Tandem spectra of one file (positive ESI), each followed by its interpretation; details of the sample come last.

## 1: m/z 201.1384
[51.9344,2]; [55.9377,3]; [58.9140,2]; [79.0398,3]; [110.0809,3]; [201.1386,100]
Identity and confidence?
The ion is C13H17N2+. A better scan would help confirm this. Elutes at 265 s.

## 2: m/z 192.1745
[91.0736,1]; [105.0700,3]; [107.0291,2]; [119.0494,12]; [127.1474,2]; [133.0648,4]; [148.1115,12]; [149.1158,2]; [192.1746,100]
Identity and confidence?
Ion formula probably C13H22N+. Elutes at 265 s.

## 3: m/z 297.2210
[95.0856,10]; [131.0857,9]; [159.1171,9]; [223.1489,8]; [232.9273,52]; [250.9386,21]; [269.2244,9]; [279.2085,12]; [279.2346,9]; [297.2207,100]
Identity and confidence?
The ion is C21H29O+. A better scan would help confirm this. Elutes at 261 s.

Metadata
Source: Rattus
Mass spectrometer: Q Exactive
Preparation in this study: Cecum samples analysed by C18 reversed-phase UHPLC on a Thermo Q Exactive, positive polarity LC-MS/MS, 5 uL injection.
Material: cecum
Method: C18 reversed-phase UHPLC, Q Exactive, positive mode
Data set: SEED - Rat Cecum
Repository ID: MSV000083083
